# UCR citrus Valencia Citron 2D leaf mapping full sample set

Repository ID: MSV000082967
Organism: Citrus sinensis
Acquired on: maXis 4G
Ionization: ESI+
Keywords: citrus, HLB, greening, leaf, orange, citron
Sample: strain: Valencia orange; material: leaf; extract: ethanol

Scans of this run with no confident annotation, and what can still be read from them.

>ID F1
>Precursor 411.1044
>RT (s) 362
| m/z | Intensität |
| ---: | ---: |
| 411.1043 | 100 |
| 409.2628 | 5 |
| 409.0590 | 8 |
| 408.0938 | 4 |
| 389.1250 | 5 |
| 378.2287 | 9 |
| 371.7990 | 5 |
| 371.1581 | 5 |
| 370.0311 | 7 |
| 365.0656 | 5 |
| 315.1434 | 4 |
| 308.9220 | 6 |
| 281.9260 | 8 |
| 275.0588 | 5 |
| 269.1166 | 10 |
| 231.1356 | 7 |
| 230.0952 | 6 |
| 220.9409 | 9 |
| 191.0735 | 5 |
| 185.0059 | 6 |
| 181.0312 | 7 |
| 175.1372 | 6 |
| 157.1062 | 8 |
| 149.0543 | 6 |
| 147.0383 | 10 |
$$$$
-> Best ion formula, uncertain: C20H20NaO8+. A better scan would help confirm this.

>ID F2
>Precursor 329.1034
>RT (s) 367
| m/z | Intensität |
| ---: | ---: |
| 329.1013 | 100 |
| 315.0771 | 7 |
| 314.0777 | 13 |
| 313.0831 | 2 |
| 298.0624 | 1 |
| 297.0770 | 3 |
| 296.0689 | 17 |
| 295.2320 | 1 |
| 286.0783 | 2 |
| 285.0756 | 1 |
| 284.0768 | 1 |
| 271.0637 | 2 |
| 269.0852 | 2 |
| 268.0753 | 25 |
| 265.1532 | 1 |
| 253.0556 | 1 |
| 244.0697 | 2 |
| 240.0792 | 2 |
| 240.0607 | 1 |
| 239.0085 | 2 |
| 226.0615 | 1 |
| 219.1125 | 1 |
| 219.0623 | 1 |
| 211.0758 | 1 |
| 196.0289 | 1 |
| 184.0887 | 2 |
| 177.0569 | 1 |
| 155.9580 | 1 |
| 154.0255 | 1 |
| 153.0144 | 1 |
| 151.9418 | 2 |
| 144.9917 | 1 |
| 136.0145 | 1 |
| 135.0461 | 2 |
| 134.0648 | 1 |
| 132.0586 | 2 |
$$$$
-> Likely formula C18H16O6 ([M+H]+, ion C18H17O6+). Estimated probability 0.83.
Annotated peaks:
- 211.0758 C14H11O2+
- 285.0756 C16H13O5+ (loss of C2H4O)
- 297.0770 C17H13O5+ (loss of CH4O)
- 329.1013 C18H17O6+ precursor
Ranked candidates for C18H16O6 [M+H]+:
- 3'-Hydroxy-5,7,4'-trimethoxy-4-phenylcoumarin, COc1cc(OC)c2c(-c3ccc(OC)c(O)c3)cc(=O)oc2c1 (0.05)
- 2-(4-hydroxyphenyl)-3,5,6-trimethoxychromen-4-one, COc1ccc2oc(-c3ccc(O)cc3)c(OC)c(=O)c2c1OC (0.05)
- COc1cc(-c2cc(=O)oc3cc(O)ccc23)cc(OC)c1OC (0.04)
- 5-Hydroxy-6,7,4'-trimethoxyisoflavone, COc1ccc(-c2coc3cc(OC)c(OC)c(O)c3c2=O)cc1 (0.04)
- COc1cc2c(c(O)c1C)C(=O)c1c(cc(OC)c(C)c1O)C2=O (0.03)
- not listed (0.79)

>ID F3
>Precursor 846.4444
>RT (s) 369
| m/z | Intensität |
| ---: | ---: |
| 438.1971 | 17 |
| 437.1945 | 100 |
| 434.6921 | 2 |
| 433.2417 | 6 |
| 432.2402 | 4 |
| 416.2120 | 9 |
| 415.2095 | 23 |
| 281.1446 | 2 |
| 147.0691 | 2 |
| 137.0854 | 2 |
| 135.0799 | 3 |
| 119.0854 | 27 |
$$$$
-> Likely Dimethyldibenzylidene sorbitol, Cc1ccc(C2OC3COC(c4ccc(C)c(C)c4)OC3C(C(O)CO)O2)cc1C or a close isomer (C24H30O6, [2M+NH4]+). Another ion of the same compound would help confirm this. Estimated probability 0.72.
Annotated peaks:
- 119.0854 C9H11+
- 415.2095 C24H31O6+
- 433.2417 C21H37O9+
- 437.1945 C26H29O6+

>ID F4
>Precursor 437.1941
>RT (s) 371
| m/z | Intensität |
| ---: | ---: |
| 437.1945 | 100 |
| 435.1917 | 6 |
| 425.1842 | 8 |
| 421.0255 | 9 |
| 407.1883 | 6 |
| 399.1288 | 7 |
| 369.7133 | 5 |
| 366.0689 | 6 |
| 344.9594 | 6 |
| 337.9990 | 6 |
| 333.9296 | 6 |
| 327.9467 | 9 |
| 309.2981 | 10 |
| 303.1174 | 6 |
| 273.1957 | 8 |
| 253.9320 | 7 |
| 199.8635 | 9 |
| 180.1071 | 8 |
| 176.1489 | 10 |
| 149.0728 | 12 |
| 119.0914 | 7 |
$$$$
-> Best ion formula, uncertain: C24H30NaO6+. Another ion of the same compound would help confirm this.

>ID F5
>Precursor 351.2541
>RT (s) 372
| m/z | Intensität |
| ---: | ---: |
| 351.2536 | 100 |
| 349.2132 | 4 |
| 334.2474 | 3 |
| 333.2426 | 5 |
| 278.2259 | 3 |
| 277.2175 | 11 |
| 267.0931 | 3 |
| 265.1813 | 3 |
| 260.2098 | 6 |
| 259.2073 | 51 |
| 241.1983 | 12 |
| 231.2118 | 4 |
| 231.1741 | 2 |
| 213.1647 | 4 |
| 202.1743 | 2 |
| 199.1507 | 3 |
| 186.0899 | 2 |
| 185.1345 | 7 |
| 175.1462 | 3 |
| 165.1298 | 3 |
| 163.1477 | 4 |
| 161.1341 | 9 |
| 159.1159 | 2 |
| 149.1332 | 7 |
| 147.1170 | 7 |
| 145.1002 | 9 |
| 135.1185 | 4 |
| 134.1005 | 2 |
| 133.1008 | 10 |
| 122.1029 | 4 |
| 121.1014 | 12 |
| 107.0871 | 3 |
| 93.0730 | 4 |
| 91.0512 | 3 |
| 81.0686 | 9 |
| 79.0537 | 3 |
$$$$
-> Likely formula C21H34O4 ([M+H]+, ion C21H35O4+).

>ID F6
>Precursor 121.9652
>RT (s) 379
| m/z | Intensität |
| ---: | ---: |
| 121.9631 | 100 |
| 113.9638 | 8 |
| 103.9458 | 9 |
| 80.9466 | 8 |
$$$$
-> Reads as inorganic or metal-containing ion. A better scan would help confirm this. Estimated probability 0.75.

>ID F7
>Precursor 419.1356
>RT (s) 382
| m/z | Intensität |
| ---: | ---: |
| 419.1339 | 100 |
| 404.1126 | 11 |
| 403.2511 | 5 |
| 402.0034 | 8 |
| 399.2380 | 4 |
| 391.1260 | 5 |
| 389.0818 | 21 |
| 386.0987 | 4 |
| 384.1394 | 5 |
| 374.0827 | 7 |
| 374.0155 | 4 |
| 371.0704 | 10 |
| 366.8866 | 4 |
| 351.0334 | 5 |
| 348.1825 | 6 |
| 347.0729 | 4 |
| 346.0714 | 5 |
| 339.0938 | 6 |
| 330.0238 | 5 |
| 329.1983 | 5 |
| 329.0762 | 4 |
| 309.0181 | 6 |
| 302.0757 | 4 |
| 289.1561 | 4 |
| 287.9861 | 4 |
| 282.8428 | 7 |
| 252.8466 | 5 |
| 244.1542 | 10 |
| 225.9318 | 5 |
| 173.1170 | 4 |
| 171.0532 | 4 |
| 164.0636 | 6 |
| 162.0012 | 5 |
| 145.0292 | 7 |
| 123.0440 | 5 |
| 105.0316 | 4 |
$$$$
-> Ion formula C21H23O9+; adduct and structure open. A better scan would help confirm this.

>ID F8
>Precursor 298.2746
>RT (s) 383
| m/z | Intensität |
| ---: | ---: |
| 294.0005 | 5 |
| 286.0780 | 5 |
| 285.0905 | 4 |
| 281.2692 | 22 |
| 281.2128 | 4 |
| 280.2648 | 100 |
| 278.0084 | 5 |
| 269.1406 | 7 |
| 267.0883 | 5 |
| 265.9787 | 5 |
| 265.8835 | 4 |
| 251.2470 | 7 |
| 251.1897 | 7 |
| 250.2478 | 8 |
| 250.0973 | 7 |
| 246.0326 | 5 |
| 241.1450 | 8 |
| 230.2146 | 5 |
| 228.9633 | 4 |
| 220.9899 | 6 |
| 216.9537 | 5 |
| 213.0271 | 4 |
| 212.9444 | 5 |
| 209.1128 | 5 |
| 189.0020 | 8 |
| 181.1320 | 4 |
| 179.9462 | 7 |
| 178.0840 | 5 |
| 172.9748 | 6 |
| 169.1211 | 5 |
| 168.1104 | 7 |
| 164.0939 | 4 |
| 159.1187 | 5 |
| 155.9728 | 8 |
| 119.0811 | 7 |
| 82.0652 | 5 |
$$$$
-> Likely formula C18H35NO2 ([M+H]+, ion C18H36NO2+). Estimated probability 0.75.
Annotated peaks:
- 82.0652 C5H8N+
- 169.1211 C10H17O2+
- 280.2648 C18H34NO+ (loss of H2O)

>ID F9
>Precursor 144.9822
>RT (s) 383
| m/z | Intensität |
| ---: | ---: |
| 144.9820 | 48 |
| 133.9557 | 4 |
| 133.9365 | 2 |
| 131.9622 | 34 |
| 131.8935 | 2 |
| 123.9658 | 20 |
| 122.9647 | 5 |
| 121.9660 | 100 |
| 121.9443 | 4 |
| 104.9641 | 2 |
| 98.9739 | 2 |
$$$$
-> Reads as inorganic or metal-containing ion. Estimated probability 0.80.

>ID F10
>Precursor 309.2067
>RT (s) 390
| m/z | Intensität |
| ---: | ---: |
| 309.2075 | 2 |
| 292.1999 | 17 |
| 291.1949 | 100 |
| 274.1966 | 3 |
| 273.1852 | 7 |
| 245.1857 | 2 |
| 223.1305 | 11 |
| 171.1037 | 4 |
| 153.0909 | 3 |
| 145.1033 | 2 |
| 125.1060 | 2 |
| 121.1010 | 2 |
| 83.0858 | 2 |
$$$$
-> Likely formula C18H28O4 ([M+H]+, ion C18H29O4+). Estimated probability 0.82.
Annotated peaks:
- 223.1305 C13H19O3+ (loss of C5H10O)
- 273.1852 C18H25O2+ (loss of 2 H2O)
- 291.1949 C18H27O3+ (loss of H2O)
- 309.2075 C18H29O4+ precursor

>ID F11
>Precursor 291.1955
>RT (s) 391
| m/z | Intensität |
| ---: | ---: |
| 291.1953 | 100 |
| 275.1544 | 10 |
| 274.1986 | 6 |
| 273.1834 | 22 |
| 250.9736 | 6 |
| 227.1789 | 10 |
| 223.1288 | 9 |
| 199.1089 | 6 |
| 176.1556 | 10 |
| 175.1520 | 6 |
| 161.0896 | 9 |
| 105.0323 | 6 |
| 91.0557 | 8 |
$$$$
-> Likely formula C18H26O3 ([M+H]+, ion C18H27O3+).

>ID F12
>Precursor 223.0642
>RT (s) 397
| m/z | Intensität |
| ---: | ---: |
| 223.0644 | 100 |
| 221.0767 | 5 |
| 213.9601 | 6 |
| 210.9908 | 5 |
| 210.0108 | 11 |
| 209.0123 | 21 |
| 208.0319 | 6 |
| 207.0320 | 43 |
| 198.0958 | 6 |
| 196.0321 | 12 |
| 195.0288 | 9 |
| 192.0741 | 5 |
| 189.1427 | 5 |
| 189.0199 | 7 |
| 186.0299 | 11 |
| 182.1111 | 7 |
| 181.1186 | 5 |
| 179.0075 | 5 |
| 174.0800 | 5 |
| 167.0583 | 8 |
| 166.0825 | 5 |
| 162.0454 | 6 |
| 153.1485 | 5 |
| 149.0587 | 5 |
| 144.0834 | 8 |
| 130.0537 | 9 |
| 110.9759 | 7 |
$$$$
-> Reads as siloxane background ion. A better scan would help confirm this. Estimated probability 0.93.

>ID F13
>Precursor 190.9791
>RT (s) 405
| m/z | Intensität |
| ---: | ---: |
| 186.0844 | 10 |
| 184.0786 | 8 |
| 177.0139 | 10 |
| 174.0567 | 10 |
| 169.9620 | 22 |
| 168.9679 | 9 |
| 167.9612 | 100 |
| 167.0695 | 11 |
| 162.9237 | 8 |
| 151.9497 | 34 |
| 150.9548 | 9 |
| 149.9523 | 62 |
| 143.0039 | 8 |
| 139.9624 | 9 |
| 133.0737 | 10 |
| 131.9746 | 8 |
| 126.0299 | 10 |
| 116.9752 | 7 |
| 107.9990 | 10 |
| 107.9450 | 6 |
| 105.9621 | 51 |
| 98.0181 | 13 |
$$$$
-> Reads as inorganic or metal-containing ion. Estimated probability 0.80.

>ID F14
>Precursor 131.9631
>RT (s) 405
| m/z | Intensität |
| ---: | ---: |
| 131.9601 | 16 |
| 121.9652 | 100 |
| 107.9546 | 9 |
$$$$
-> Reads as inorganic or metal-containing ion. A better scan would help confirm this. Estimated probability 0.73.

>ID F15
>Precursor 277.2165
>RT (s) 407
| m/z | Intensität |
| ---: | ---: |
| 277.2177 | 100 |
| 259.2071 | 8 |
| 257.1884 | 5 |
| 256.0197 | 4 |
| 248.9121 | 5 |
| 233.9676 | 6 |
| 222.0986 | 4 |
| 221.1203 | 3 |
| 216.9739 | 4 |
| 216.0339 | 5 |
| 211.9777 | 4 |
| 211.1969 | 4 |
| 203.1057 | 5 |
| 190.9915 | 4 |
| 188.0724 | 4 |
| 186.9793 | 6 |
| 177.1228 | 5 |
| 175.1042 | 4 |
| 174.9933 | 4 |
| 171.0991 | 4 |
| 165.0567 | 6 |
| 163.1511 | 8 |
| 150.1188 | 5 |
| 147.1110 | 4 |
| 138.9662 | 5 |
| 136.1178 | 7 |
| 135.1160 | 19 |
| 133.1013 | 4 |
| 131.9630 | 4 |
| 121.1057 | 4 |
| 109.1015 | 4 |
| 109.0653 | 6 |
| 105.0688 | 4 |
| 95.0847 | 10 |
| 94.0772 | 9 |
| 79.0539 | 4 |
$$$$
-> Ion formula C18H29O2+; adduct and structure open.

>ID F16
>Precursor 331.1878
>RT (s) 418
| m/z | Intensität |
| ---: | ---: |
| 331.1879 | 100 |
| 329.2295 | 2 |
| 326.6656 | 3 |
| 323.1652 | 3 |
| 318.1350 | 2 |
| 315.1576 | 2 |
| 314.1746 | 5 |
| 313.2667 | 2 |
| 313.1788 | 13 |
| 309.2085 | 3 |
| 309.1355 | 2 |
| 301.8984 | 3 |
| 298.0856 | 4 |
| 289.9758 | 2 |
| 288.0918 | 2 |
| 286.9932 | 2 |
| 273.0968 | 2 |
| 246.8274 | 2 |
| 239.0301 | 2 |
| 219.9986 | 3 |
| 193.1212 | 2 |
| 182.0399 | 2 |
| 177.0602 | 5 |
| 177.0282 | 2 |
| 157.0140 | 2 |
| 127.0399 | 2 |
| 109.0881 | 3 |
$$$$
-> Best ion formula, uncertain: C18H28NaO4+. Another ion of the same compound would help confirm this.
